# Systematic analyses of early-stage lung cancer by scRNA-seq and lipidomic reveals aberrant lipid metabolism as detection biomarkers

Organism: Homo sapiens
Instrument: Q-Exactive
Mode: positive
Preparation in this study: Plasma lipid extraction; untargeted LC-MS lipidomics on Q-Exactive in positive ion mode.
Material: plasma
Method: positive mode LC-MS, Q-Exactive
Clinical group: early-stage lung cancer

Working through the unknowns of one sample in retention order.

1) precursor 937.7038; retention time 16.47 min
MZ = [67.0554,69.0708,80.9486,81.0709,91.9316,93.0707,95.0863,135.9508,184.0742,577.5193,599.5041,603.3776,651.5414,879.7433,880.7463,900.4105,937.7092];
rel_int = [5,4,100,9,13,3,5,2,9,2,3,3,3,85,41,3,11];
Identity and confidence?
Small ions: 81.0709 C6H9+, 67.0554 C5H7+.

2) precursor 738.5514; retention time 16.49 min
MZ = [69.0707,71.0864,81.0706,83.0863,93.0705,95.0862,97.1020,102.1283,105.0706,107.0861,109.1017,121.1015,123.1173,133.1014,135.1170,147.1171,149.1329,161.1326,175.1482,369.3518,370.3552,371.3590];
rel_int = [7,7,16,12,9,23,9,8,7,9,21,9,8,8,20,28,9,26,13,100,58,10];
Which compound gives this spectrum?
Small ions: 109.1017 C8H13+, 95.0862 C7H11+, 93.0705 C7H9+, 83.0863 C6H11+, 81.0706 C6H9+.

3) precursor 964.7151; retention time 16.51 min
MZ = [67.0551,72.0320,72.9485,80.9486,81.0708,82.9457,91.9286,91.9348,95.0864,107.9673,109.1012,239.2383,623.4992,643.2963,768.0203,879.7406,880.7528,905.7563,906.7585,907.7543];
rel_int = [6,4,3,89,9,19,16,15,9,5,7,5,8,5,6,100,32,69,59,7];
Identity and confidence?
Small ions: 95.0864 C7H11+, 81.0708 C6H9+, 67.0551 C5H7+.

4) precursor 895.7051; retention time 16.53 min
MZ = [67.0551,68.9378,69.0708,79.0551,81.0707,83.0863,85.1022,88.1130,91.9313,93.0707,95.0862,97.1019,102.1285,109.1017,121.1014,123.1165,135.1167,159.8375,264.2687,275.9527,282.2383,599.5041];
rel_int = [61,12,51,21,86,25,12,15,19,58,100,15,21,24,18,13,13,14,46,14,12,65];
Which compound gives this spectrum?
Small ions: 95.0862 C7H11+, 93.0707 C7H9+, 81.0707 C6H9+, 69.0708 C5H9+, 67.0551 C5H7+.

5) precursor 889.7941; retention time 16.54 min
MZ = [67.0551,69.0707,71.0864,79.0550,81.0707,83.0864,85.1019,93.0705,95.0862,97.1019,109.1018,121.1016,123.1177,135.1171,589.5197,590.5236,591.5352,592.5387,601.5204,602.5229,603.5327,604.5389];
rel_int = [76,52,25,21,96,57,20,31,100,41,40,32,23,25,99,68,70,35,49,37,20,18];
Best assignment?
Tentative composition C55H105N2O6+. This ion alone may not settle the call. Confidence 0.80.

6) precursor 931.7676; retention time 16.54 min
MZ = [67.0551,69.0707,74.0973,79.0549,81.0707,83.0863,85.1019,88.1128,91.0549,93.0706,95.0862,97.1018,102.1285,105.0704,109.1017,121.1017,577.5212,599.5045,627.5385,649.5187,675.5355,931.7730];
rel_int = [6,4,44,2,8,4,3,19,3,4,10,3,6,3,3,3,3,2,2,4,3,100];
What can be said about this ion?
Composition C59H104NaO6+; not identified further. This ion alone may not settle the call.

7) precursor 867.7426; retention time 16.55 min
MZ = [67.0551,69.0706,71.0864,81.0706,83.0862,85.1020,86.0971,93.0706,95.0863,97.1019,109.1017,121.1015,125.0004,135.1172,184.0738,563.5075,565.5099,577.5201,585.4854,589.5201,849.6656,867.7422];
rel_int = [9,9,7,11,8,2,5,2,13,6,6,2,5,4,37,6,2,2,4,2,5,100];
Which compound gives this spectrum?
Small ions: 95.0863 C7H11+, 83.0862 C6H11+, 81.0706 C6H9+, 69.0706 C5H9+, 67.0551 C5H7+.

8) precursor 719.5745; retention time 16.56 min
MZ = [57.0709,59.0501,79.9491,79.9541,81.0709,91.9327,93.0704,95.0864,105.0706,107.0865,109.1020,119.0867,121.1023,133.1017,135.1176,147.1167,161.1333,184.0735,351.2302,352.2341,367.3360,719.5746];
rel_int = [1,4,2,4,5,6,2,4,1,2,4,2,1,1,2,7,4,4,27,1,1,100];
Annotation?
Probably CE 22:6, C49H76O2, as [M+Na]+. Confidence 0.80.
